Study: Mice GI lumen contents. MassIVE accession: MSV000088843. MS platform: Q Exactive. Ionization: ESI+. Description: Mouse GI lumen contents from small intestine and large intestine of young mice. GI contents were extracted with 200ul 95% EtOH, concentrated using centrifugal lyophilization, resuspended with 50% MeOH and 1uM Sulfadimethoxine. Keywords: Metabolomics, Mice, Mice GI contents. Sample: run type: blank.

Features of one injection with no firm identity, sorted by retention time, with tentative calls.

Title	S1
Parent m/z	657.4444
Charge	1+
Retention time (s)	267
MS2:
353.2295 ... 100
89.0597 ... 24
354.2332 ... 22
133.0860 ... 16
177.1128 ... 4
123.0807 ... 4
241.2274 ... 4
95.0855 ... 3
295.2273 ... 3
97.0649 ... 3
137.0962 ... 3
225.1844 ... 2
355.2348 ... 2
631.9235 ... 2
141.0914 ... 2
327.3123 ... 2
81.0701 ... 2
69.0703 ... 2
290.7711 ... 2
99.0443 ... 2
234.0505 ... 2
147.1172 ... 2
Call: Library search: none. No formula scored well. Fragments with one fitting formula: 133.0860 C6H13O3+, 89.0597 C4H9O2+.

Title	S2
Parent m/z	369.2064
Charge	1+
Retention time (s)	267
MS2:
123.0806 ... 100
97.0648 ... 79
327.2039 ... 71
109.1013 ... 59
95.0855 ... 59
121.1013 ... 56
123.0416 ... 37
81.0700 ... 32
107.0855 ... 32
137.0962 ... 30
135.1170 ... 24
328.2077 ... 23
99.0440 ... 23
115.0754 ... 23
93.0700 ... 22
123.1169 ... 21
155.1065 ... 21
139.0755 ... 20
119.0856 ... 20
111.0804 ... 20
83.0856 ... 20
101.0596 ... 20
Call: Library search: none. No formula scored well. Fragments with one fitting formula: 123.0806 C8H11O+, 109.1013 C8H13+, 97.0648 C6H9O+, 95.0855 C7H11+, 81.0700 C6H9+.

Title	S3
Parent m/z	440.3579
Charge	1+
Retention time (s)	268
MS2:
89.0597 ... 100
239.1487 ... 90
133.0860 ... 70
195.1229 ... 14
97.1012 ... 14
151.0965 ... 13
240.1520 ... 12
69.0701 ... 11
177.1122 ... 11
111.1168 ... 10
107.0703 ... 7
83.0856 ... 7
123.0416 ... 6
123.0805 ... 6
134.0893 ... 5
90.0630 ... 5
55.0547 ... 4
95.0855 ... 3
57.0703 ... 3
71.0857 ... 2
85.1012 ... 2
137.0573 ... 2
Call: Likely formula C22H46O7 ([M+NH4]+, ion C22H50NO7+).
Candidates for C22H46O7 [M+NH4]+, with the chance of each: OCCCCCCCCCCCCOCCOCCOCCOCCOCCO, p=0.21; CCCCCCCCCCC(O)COCCOCCOCCOCCOCCO, p=0.05; none of these, p=0.74

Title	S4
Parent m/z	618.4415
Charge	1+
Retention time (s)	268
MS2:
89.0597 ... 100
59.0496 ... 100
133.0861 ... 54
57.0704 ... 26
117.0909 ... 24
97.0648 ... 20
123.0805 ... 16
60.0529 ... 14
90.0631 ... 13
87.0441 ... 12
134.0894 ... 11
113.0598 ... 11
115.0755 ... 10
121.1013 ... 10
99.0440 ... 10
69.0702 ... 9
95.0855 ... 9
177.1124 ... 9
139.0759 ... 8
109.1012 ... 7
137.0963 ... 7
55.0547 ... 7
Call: Best ion formula, uncertain: C29H64NO12+. The call may need more than this one scan.

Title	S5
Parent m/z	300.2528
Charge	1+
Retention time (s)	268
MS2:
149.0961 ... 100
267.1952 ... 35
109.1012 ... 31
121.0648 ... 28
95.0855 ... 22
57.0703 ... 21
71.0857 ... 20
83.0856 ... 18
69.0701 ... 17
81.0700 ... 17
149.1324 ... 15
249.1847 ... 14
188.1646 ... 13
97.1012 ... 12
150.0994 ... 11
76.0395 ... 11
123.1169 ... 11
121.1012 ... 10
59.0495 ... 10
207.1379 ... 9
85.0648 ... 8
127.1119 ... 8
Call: Assigned ions: 149.0961 C10H13O+, 109.1012 C8H13+. Likely formula C17H30O3 ([M+NH4]+, ion C17H34NO3+).

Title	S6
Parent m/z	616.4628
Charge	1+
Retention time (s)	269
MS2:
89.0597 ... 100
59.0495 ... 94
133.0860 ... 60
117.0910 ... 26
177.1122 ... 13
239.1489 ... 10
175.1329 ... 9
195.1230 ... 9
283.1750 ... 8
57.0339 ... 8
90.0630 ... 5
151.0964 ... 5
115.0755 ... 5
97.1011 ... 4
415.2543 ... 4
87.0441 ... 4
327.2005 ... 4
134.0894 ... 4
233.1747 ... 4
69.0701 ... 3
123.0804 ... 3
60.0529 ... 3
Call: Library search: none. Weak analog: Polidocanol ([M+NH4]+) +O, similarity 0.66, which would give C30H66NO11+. No formula scored well. Fragments with one fitting formula: 133.0860 C6H13O3+, 117.0910 C6H13O2+, 89.0597 C4H9O2+, 59.0495 C3H7O+, 57.0339 C3H5O+.

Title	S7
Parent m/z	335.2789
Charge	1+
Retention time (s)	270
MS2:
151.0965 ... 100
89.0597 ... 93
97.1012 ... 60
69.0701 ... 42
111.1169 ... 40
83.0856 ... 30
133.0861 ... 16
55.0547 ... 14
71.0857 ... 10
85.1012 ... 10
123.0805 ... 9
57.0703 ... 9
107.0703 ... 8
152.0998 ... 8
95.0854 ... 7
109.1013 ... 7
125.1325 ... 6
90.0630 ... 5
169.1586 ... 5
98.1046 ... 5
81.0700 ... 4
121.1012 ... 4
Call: Likely formula C18H38O5 ([M+H]+, ion C18H39O5+).
Candidates for C18H38O5 [M+H]+, with the chance of each: 12-[2-[2-(2-hydroxyethoxy)ethoxy]ethoxy]dodecan-1-ol, OCCCCCCCCCCCCOCCOCCOCCO, p=0.08; 1-[2-[2-(2-hydroxyethoxy)ethoxy]ethoxy]dodecan-2-ol, CCCCCCCCCCC(O)COCCOCCOCCO, p=0.07; CCCCCCCCCCCC(O)OCCOCCOCCO (in silico), p=0.03; none of these, p=0.82

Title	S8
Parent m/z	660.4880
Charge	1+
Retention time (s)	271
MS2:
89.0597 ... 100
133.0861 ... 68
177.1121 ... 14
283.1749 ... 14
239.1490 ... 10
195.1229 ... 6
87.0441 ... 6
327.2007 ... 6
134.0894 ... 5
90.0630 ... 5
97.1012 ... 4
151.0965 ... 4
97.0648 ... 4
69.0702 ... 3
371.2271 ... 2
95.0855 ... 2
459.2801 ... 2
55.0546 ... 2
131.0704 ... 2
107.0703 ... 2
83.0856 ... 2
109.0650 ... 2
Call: Likely formula C32H66O12 ([M+NH4]+, ion C32H70NO12+). Class: Organooxygen compounds.

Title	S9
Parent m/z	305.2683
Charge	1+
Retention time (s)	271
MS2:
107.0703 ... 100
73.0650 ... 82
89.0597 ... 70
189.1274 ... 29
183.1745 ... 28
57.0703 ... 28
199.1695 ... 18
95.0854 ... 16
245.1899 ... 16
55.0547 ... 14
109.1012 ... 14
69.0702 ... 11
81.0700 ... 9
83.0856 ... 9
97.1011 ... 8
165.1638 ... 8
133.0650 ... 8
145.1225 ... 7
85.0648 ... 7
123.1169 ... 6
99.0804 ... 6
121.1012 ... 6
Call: Assigned ions: 107.0703 C4H11O3+, 73.0650 C4H9O+, 57.0703 C4H9+. Likely formula C17H36O4 ([M+H]+, ion C17H37O4+).

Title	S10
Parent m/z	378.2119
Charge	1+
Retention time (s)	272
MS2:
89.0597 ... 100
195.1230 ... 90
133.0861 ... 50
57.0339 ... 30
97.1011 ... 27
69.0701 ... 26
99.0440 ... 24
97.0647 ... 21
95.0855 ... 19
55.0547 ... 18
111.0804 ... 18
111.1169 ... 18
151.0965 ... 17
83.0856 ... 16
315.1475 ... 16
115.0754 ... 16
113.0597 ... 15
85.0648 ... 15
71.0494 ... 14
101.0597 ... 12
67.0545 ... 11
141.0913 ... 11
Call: Likely formula C17H28O8 ([M+NH4]+, ion C17H32NO8+).
Candidates for C17H28O8 [M+NH4]+, with the chance of each: C(OCC(COCC1CO1)(COCC1CO1)COCC1CO1)C1CO1, p=0.37; none of these, p=0.63

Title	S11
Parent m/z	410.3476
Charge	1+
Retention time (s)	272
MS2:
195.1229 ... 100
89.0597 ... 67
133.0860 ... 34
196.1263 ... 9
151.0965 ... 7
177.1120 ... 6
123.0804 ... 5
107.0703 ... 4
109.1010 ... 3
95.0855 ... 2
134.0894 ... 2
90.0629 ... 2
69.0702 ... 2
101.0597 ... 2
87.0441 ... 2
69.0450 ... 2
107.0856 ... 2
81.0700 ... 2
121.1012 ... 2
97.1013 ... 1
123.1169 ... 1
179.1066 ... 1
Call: Main product ions: 195.1229 C8H19O5+, 151.0965 C6H15O4+, 123.0804 C8H11O+, 107.0703 C4H11O3+. Likely formula C21H44O6 ([M+NH4]+, ion C21H48NO6+).

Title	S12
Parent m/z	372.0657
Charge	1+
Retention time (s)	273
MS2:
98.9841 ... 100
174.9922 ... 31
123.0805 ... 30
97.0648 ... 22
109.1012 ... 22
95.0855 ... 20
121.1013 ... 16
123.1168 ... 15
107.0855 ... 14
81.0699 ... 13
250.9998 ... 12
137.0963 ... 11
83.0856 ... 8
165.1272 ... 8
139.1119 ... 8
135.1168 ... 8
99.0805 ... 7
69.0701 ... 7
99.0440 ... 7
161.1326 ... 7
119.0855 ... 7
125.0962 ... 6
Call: Reads as inorganic or metal-containing ion. This scan alone may not settle the call.

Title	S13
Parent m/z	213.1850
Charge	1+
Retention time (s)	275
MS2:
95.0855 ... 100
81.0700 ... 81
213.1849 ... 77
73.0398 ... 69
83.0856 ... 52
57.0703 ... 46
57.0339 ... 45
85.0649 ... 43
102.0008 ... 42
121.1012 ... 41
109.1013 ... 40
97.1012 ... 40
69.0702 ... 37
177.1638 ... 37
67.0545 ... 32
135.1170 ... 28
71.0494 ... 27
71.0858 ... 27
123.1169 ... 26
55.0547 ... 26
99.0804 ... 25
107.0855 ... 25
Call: Fragments: 95.0855 C7H11+, 83.0856 C6H11+, 81.0700 C6H9+. Likely formula C13H24O2 ([M+H]+, ion C13H25O2+).

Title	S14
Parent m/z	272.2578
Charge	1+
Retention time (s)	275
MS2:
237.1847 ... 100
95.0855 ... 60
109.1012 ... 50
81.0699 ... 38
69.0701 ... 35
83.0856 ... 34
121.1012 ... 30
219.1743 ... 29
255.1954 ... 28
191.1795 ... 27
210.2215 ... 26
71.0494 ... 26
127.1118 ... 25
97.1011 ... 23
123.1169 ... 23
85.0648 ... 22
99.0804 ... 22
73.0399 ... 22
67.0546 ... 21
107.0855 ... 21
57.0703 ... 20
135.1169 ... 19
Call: Ion formula C16H34NO2+; adduct and structure open.

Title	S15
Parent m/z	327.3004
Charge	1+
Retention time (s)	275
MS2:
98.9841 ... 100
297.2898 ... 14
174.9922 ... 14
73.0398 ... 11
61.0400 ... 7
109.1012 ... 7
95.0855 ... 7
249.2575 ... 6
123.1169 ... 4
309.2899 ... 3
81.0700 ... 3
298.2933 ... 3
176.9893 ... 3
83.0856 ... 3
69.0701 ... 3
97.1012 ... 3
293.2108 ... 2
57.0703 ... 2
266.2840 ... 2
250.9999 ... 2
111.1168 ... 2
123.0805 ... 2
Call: Best ion formula, uncertain: C19H39N2O2+. Some main peaks are unassigned, so the spectrum may be mixed.

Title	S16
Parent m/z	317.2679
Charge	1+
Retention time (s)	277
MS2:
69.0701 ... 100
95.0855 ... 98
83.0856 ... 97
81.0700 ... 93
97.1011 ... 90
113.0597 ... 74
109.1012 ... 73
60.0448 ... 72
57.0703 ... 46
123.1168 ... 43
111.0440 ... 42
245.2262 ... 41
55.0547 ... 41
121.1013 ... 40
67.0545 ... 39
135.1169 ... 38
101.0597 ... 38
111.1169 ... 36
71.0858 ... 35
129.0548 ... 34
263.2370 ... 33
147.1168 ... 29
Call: [M+H]+ of C18H36O4; probably 9,10-Dihydroxystearic acid, CCCCCCCCC(O)C(O)CCCCCCCC(=O)O or a near isomer. Class: Fatty Acyls.

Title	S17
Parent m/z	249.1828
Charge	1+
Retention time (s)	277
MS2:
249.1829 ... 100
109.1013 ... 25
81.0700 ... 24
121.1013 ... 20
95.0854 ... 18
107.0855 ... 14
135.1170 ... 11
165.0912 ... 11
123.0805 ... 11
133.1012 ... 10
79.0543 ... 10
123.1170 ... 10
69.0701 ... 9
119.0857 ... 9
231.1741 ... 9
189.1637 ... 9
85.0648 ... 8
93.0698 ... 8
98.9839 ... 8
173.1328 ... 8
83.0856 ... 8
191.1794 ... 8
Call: Best ion formula, uncertain: C14H26NaO2+. This ion alone may not settle the call.

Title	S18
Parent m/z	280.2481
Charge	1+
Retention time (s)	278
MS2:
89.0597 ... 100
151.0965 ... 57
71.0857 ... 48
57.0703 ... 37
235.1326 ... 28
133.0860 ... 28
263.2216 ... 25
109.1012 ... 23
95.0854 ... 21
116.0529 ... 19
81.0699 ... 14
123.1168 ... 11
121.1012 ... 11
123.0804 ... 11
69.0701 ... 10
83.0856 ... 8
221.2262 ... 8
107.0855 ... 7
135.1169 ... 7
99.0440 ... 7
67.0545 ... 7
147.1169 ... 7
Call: Tentatively 2-[2-(2-octoxyethoxy)ethoxy]ethanol, CCCCCCCCOCCOCCOCCO (C14H30O4, [M+NH4]+). Class: Organooxygen compounds.
Candidates for C14H30O4 [M+NH4]+, with the chance of each: 2-[2-(2-octoxyethoxy)ethoxy]ethanol, CCCCCCCCOCCOCCOCCO, p=0.55; 2-[2-[2-(2-ethylhexoxy)ethoxy]ethoxy]ethanol, CCCCC(CC)COCCOCCOCCO, p=0.04; none of these, p=0.41

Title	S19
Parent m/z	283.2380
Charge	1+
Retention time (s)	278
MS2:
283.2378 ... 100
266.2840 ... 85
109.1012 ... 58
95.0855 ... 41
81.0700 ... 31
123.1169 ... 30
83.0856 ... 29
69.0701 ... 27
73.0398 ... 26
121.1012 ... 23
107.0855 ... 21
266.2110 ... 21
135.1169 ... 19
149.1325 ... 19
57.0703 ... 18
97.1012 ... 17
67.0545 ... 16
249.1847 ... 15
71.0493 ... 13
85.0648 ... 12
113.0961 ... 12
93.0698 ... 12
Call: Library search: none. No formula scored well. Losses from the precursor: NH3 to 266.2110. Fragments with one fitting formula: 109.1012 C8H13+, 95.0855 C7H11+, 83.0856 C6H11+, 81.0700 C6H9+, 69.0701 C5H9+.

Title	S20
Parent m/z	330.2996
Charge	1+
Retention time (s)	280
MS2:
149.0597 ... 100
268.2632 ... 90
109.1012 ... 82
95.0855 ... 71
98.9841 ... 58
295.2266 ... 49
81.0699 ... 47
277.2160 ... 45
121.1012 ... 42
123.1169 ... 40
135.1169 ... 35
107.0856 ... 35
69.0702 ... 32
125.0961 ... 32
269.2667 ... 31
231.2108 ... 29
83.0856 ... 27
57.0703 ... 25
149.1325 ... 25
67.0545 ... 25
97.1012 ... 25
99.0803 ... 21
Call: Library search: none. Ranked ion formulas (unconfirmed): C19H40NO3+, score 0.54. Under C19H40NO3+: assigned ions: 268.2632 C17H34NO+, 109.1012 C8H13+.

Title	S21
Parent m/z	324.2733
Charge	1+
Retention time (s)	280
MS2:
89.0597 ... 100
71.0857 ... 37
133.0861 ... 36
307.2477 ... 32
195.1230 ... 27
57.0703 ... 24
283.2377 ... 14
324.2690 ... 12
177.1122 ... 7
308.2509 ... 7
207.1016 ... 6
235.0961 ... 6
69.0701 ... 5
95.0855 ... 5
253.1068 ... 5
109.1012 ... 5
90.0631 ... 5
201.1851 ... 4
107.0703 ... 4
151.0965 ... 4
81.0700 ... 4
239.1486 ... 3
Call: Tentatively CCCCCCCCOCCOCCOCCOCCO (C16H34O5, [M+NH4]+). Class: Organooxygen compounds.
Candidates for C16H34O5 [M+NH4]+, with the chance of each: CCCCCCCCOCCOCCOCCOCCO, p=0.63; none of these, p=0.37

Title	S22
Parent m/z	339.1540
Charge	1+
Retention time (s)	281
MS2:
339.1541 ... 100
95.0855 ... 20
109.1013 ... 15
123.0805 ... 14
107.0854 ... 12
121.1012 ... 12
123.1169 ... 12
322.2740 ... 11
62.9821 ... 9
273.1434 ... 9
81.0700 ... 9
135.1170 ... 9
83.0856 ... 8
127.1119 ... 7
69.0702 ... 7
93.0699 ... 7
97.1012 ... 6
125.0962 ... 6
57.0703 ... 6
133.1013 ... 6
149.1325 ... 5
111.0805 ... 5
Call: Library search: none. No formula scored well. Fragments with one fitting formula: 123.0805 C8H11O+, 109.1013 C8H13+, 107.0854 C8H11+, 95.0855 C7H11+, 81.0700 C6H9+.
